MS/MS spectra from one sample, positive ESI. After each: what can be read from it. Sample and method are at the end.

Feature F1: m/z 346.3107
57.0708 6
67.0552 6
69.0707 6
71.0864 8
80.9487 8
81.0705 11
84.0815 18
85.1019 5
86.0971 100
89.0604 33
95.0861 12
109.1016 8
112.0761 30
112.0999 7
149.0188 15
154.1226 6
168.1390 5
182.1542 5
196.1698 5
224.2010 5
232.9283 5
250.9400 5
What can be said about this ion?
Tentatively the lipid FA 18:3 amide of piperidine (C23H39NO, [M+H]+). Retention 324 s.
Annotated peaks: 57.0708 = C4H9+ | 67.0552 = C5H7+ | 69.0707 = C5H9+ | 71.0864 = C5H11+ | 81.0705 = C6H9+ | 84.0815 = C5H10N+ | 85.1019 = C6H13+ | 86.0971 = C5H12N+ | 95.0861 = C7H11+ | 109.1016 = C8H13+ | 112.0761 = C6H10NO+ | 154.1226 = C9H16NO+ | 168.1390 = C10H18NO+ | 182.1542 = C11H20NO+ | 196.1698 = C12H22NO+ | 224.2010 = C14H26NO+

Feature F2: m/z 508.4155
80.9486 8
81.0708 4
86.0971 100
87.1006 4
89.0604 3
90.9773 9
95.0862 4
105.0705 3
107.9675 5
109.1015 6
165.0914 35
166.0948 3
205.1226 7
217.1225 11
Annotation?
Tentative formulas, best first: C34H54NO2+ (72% of fragment height). Under C34H54NO2+: main product ions: 217.1225 C14H17O2+, 205.1226 C13H17O2+, 165.0914 C10H13O2+, 109.1015 C8H13+, 86.0971 C5H12N+, 81.0708 C6H9+. Retention 318 s.

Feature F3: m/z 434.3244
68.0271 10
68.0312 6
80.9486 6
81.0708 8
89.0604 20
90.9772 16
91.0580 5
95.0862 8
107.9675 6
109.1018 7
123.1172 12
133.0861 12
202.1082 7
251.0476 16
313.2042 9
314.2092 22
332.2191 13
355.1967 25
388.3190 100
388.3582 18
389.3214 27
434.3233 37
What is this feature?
Neutral losses: CH2O2 to 388.3190. Small ions: 109.1018 C8H13+, 95.0862 C7H11+, 89.0604 C4H9O2+, 81.0708 C6H9+. Retention 326 s.

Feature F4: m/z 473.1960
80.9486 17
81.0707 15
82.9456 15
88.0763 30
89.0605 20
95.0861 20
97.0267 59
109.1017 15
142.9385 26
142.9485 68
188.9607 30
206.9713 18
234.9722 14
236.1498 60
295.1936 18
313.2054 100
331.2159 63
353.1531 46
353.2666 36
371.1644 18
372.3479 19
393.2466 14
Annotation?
Small ions: 109.1017 C8H13+, 95.0861 C7H11+, 89.0605 C4H9O2+, 88.0763 C4H10NO+, 81.0707 C6H9+. Retention 325 s.

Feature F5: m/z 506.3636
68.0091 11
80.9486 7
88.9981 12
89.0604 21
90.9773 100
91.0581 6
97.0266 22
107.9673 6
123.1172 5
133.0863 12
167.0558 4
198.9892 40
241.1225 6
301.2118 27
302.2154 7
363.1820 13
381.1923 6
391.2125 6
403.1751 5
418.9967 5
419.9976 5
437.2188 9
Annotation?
Small ions: 89.0604 C4H9O2+. Retention 328 s.

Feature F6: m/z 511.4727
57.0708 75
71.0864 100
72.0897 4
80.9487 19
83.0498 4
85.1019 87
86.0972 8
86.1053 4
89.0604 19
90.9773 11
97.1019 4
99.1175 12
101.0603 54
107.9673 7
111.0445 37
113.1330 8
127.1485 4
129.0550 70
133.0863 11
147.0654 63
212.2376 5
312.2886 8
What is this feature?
The ion is C32H63O4+. Class: Fatty Acyls. A better scan would help confirm this. Retention 316 s.
Annotated peaks: 57.0708 = C4H9+ | 71.0864 = C5H11+ | 83.0498 = C5H7O+ | 85.1019 = C6H13+ | 97.1019 = C7H13+ | 99.1175 = C7H15+ | 101.0603 = C5H9O2+ | 111.0445 = C6H7O2+ | 113.1330 = C8H17+ | 129.0550 = C6H9O3+ | 147.0654 = C6H11O4+

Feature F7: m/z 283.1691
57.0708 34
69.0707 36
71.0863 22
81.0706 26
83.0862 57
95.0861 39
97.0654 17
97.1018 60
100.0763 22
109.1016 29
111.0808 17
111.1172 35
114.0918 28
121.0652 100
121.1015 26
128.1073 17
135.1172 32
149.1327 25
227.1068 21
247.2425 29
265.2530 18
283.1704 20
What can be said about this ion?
The ion is C19H23O2+. A better scan would help confirm this. Retention 316 s.
Annotated peaks: 57.0708 = C4H9+ | 69.0707 = C5H9+ | 71.0863 = C5H11+ | 81.0706 = C6H9+ | 83.0862 = C6H11+ | 95.0861 = C7H11+ | 97.0654 = C6H9O+ | 97.1018 = C7H13+ | 109.1016 = C8H13+ | 111.0808 = C7H11O+ | 111.1172 = C8H15+ | 121.0652 = C8H9O+ | 121.1015 = C9H13+ | 135.1172 = C10H15+ | 149.1327 = C11H17+ | 227.1068 = C15H15O2+ (loss of C4H8) | 283.1704 = C19H23O2+ (precursor)

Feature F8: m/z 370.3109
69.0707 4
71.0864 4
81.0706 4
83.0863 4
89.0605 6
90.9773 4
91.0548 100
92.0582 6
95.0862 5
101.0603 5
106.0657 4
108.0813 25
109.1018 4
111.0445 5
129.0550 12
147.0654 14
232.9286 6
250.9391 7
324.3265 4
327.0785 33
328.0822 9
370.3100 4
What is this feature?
Probably FA 18:2 amide of benzylamine, C25H39NO, as [M+H]+. Retention 320 s.
Annotated peaks: 69.0707 = C5H9+ | 81.0706 = C6H9+ | 83.0863 = C6H11+ | 91.0548 = C7H7+ | 95.0862 = C7H11+ | 108.0813 = C7H10N+ | 109.1018 = C8H13+ | 370.3100 = C25H40NO+ (precursor)

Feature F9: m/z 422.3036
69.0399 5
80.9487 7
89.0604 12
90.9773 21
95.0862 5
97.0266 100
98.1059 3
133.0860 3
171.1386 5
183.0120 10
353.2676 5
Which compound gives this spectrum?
Small ions: 95.0862 C7H11+, 89.0604 C4H9O2+. Retention 324 s.

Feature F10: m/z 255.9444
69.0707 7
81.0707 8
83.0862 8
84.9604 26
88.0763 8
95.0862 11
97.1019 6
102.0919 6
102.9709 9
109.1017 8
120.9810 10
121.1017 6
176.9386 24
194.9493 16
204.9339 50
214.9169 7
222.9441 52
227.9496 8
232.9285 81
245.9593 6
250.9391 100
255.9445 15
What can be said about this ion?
Likely inorganic or metal-containing ion. Retention 319 s.

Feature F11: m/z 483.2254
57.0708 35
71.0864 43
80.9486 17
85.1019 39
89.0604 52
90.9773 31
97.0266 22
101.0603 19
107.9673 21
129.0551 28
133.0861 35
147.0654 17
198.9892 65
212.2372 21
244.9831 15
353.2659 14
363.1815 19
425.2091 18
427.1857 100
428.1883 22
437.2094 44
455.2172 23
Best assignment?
Small ions: 101.0603 C5H9O2+, 89.0604 C4H9O2+, 85.1019 C6H13+, 71.0864 C5H11+, 57.0708 C4H9+. Retention 322 s.

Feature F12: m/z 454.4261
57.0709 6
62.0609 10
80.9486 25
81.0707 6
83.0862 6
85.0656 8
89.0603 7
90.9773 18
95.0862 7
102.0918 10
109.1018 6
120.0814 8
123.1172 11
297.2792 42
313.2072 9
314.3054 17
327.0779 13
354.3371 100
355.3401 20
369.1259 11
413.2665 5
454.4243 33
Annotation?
C28H56NO3+; most likely C28H55NO3 as [M+H]+. No structure assigned. Retention 323 s.
Chance of each structure for C28H55NO3 [M+H]+: CCCCCCCCCCCCCCCCC(=O)OCCN1C(C)(C)CC(O)CC1(C)C (in silico), p=0.12 | other, p=0.88
Annotated peaks: 57.0709 = C4H9+ | 62.0609 = C2H8NO+ | 81.0707 = C6H9+ | 83.0862 = C6H11+ | 85.0656 = C5H9O+ | 95.0862 = C7H11+ | 102.0918 = C5H12NO+ | 109.1018 = C8H13+ | 120.0814 = C8H10N+ | 297.2792 = C19H37O2+ | 314.3054 = C19H40NO2+ | 354.3371 = C22H44NO2+ | 454.4243 = C28H56NO3+ (precursor)

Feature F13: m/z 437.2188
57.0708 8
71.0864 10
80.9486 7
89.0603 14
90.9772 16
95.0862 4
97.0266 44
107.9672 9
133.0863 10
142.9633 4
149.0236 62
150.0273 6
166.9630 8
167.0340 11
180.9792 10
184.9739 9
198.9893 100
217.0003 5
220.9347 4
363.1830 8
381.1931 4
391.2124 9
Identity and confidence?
Small ions: 89.0603 C4H9O2+, 71.0864 C5H11+, 57.0708 C4H9+. Retention 325 s.

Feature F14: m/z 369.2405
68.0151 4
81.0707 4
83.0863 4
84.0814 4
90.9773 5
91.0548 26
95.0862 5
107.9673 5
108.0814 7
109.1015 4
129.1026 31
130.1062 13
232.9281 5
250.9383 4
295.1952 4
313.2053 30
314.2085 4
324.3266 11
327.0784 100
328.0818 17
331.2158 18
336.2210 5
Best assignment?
Small ions: 108.0814 C7H10N+, 95.0862 C7H11+, 91.0548 C7H7+. Retention 328 s.

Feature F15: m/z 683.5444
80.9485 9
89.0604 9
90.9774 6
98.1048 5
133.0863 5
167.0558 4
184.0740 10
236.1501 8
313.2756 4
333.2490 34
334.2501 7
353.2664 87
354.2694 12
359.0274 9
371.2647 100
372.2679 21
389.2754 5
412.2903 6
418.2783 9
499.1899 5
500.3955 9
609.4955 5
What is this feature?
The ion is C38H76NaO8+. Much of the strong signal is not assigned to this ion. Retention 327 s.

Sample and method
Source: Mus musculus
Mass spectrometer: Q Exactive Plus
Study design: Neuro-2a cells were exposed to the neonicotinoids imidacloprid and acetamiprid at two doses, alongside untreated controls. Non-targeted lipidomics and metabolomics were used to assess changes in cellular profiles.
Strain: Neuro-2a
Treatment: imidacloprid
Material: cells
Study: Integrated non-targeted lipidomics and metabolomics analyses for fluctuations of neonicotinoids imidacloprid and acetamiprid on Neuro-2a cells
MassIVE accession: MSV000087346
